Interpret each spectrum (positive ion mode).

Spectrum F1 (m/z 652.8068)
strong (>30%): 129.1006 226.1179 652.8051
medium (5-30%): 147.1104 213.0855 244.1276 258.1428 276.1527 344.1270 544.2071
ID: Low-mass fragments fit 147.1104 C6H15N2O2+. No confident formula. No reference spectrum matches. RT 172 s.

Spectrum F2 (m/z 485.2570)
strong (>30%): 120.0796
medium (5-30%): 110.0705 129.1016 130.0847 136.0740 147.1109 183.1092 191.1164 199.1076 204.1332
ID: Low-mass fragments fit 120.0796 C8H10N+. No confident formula. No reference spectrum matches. RT 173 s.

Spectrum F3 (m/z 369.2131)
strong (>30%): 86.0960 [C5H12N+] 136.0735 [C8H10NO+] 173.1269 [C8H17N2O2+] 204.1325 [C8H18N3O3+]
medium (5-30%): 120.0805 [C8H10N+] 129.1005 [C6H13N2O+] 130.0834 143.1176 [C7H15N2O+] 147.1116 [C6H15N2O2+] 367.1956
ID: Best ion formula, uncertain: C17H29N4O5+. Estimated probability 0.69. RT 174 s.

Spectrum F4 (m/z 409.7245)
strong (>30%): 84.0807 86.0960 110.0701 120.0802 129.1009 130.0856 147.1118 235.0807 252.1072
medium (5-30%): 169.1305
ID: Low-mass fragments fit 120.0802 C8H10N+, 86.0960 C5H12N+, 84.0807 C5H10N+. No confident formula. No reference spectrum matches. RT 175 s.

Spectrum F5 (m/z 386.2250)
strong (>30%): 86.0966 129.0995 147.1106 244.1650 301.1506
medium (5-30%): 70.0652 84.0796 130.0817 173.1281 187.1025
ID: Low-mass fragments fit 147.1106 C6H15N2O2+, 86.0966 C5H12N+, 84.0796 C5H10N+, 70.0652 C4H8N+. No confident formula. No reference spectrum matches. RT 175 s.

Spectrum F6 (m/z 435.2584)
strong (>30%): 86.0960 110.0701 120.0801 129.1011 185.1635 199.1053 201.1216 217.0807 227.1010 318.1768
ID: Low-mass fragments fit 120.0801 C8H10N+, 86.0960 C5H12N+. No confident formula. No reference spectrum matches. RT 176 s.

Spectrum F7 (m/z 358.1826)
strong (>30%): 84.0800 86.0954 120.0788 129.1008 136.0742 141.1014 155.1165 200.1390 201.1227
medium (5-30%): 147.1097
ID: Low-mass fragments fit 147.1097 C6H15N2O2+, 86.0954 C5H12N+, 84.0800 C5H10N+. No confident formula. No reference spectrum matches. RT 177 s.

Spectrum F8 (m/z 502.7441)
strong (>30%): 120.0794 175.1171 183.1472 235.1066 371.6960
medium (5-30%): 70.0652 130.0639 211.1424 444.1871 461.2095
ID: Low-mass fragments fit 130.0639 C9H8N+, 70.0652 C4H8N+. No confident formula. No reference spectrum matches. RT 179 s.

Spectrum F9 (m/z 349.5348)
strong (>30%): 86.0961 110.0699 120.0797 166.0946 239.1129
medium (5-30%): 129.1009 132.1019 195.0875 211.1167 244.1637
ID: Low-mass fragments fit 132.1019 C6H14NO2+, 120.0797 C8H10N+, 86.0961 C5H12N+. No confident formula. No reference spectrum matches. RT 179 s.

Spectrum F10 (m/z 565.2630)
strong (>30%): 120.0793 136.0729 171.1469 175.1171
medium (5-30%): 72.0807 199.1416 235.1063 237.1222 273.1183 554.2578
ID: Low-mass fragments fit 72.0807 C4H10N+. No confident formula. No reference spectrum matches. RT 181 s.

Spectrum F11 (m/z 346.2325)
strong (>30%): 86.0953 [C5H12N+] 142.1198 [C8H16NO+] 187.1430 [C9H19N2O2+] 233.1489 [C10H21N2O4+]
medium (5-30%): 74.0595 [C3H8NO+] 101.0694 [C4H9N2O+] 120.0790 [C8H10N+] 132.1007 [C6H14NO2+] 152.1056 [C9H14NO+] 215.1386 [C10H19N2O3+]
ID: Likely formula C16H31N3O5 ([M+H]+, ion C16H32N3O5+). A better scan would help confirm this. Estimated probability 0.77. RT 183 s.

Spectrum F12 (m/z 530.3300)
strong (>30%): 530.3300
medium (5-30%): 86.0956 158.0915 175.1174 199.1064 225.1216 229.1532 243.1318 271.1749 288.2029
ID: Low-mass fragments fit 86.0956 C5H12N+. No confident formula. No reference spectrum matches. RT 184 s.

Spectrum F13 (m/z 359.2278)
strong (>30%): 86.0958 [C5H12N+] 141.1004 [C7H13N2O+] 155.1157 [C8H15N2O+] 183.1114 [C9H15N2O2+] 200.1376 [C9H18N3O2+]
medium (5-30%): 110.0705 [C5H8N3+] 120.0791 [C8H10N+] 132.1010 [C6H14NO2+] 138.0901 [C8H12NO+] 166.0850 [C9H12NO2+]
ID: Likely formula C16H30N4O5 ([M+H]+, ion C16H31N4O5+). Likely class: Polypeptides. Estimated probability 0.96. RT 184 s.
Structure candidates for C16H30N4O5 [M+H]+, most likely first: Asn-Leu-Leu, CC(C)CC(NC(=O)C(CC(C)C)NC(=O)C(N)CC(N)=O)C(=O)O 30% | something else 70%

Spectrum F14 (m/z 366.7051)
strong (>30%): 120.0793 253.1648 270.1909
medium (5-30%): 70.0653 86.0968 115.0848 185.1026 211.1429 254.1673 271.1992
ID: Low-mass fragments fit 115.0848 C5H11N2O+, 86.0968 C5H12N+, 70.0653 C4H8N+. No confident formula. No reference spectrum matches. RT 185 s.

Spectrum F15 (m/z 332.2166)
strong (>30%): 86.0960 [C5H12N+] 173.1266 [C8H17N2O2+]
medium (5-30%): 120.0806 [C8H10N+] 128.1057 [C7H14NO+] 174.1327 175.0844 [C10H11N2O+]
weak (<5%): 87.0982 110.0716 130.0630 201.1216
ID: Tentatively Ser-Ile-Leu, CCC(C)C(NC(=O)C(N)CO)C(=O)NC(CC(C)C)C(=O)O or a related isomer (C15H29N3O5, [M+H]+). Likely class: Carboxylic acids and derivatives. Estimated probability 0.51. RT 185 s.
Structure candidates for C15H29N3O5 [M+H]+, most likely first: Ser-Ile-Ile, CCC(C)C(NC(=O)C(NC(=O)C(N)CO)C(C)CC)C(=O)O 16% | Ser-Ile-Leu, CCC(C)C(NC(=O)C(N)CO)C(=O)NC(CC(C)C)C(=O)O 10% | Ser-Leu-Leu, CC(C)CC(NC(=O)C(CC(C)C)NC(=O)C(N)CO)C(=O)O 4% | Ser-Leu-Ile, CCC(C)C(NC(=O)C(CC(C)C)NC(=O)C(N)CO)C(=O)O 4% | something else 66%

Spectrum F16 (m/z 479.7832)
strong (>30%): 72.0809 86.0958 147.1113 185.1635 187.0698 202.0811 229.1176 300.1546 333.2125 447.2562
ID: Low-mass fragments fit 86.0958 C5H12N+, 72.0809 C4H10N+. No confident formula. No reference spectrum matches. RT 186 s.

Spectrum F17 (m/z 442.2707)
strong (>30%): 206.1167 [C12H16NO2+]
medium (5-30%): 86.0956 [C5H12N+] 110.0699 [C5H8N3+] 120.0794 [C8H10N+] 129.1005 [C6H13N2O+] 205.1321 [C12H17N2O+] 207.1201 229.1559 [C16H21O+] 277.1939 [C21H25+] 442.2720
ID: Likely formula C25H35N3O4 ([M+H]+, ion C25H36N3O4+). Likely class: Phenols. Estimated probability 0.79. RT 186 s.
Structure candidates for C25H35N3O4 [M+H]+, most likely first: NCCCCN(CCCNC(=O)CCc1ccc(O)cc1)C(=O)CCc1ccc(O)cc1 (in silico) 13% | O=C(CCc1ccc(O)cc1)NCCCCNCCCNC(=O)CCc1ccc(O)cc1 (in silico) 5% | something else 82%

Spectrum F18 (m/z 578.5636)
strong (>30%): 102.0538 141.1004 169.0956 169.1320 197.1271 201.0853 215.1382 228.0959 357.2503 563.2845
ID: Low-mass fragments fit 102.0538 C4H8NO2+. No confident formula. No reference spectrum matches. RT 189 s.

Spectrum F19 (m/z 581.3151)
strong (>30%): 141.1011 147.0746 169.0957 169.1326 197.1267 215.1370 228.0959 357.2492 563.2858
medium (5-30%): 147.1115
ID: No confident formula. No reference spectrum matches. RT 189 s.

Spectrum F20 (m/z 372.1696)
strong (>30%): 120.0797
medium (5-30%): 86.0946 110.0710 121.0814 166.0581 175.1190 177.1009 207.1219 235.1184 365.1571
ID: Low-mass fragments fit 120.0797 C8H10N+, 86.0946 C5H12N+. No confident formula. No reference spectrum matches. RT 190 s.

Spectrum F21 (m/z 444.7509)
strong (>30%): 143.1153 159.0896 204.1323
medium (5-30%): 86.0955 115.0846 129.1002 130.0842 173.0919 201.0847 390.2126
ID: Low-mass fragments fit 115.0846 C5H11N2O+, 86.0955 C5H12N+. No confident formula. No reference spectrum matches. RT 191 s.

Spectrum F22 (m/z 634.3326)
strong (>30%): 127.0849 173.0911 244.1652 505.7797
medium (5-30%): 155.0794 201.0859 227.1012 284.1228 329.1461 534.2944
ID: No confident formula. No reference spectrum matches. RT 191 s.

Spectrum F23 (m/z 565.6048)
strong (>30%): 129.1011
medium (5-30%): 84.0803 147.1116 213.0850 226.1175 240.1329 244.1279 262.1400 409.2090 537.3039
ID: Low-mass fragments fit 84.0803 C5H10N+. No confident formula. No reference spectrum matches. RT 192 s.

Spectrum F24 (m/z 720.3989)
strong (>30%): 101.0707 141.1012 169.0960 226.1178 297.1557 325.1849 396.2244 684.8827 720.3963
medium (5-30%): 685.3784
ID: Low-mass fragments fit 101.0707 C4H9N2O+. No confident formula. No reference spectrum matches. RT 192 s.

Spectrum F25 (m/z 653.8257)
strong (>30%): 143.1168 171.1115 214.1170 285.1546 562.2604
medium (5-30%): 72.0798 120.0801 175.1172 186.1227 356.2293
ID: Low-mass fragments fit 120.0801 C8H10N+, 72.0798 C4H10N+. No confident formula. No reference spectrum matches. RT 193 s.

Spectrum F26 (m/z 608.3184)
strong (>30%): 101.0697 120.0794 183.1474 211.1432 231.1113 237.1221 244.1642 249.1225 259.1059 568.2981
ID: Best ion formula, uncertain: C29H44N5O9+. The selected precursor is its M+2 isotope peak. Estimated probability 0.63. RT 194 s.

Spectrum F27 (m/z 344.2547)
strong (>30%): 86.0963 [C5H12N+] 185.1640 [C10H21N2O+] 199.1784 [C11H23N2O+]
medium (5-30%): 72.0813 [C4H10N+] 87.0981 120.0798 [C8H10N+] 132.0986 231.1708 [C16H23O+] 245.1842 [C12H25N2O3+]
weak (<5%): 70.0654 [C4H8N+]
ID: Tentatively Val-Leu-Ile, CCC(C)C(NC(=O)C(CC(C)C)NC(=O)C(N)C(C)C)C(=O)O or a related isomer (C17H33N3O4, [M+H]+). Likely class: Polypeptides. Estimated probability 0.50. RT 194 s.

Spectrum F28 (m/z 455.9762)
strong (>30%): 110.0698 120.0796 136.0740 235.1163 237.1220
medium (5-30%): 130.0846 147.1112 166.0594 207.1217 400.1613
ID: Low-mass fragments fit 120.0796 C8H10N+. Tentative formulas, best first: C15H20BrKN3O2S2+, score 0.49. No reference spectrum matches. RT 195 s.

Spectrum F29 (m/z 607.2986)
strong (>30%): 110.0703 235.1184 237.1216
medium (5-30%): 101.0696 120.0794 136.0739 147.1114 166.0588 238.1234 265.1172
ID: Low-mass fragments fit 101.0696 C4H9N2O+. No confident formula. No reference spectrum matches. RT 196 s.

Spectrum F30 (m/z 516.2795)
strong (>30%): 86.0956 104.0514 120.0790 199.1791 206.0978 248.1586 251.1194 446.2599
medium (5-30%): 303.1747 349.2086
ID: Low-mass fragments fit 86.0956 C5H12N+. No confident formula. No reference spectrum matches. RT 197 s.

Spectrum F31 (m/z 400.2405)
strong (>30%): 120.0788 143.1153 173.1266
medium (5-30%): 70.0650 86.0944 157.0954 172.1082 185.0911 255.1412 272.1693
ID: Low-mass fragments fit 86.0944 C5H12N+, 70.0650 C4H8N+. No confident formula. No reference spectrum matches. RT 197 s.

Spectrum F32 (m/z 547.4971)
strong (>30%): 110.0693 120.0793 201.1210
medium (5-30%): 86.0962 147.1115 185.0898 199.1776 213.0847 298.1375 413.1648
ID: Low-mass fragments fit 86.0962 C5H12N+. No confident formula. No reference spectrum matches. RT 197 s.

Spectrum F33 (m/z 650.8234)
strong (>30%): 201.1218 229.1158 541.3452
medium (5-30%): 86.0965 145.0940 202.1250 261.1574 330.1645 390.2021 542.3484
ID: Low-mass fragments fit 86.0965 C5H12N+. No confident formula. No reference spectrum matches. RT 198 s.

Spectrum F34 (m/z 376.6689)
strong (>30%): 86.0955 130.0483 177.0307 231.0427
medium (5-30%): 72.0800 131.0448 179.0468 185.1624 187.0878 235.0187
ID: Low-mass fragments fit 86.0955 C5H12N+, 72.0800 C4H10N+. No confident formula. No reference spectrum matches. RT 202 s.

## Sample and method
Sample origin: Mus musculus
Mass spectrometer: impact
Sample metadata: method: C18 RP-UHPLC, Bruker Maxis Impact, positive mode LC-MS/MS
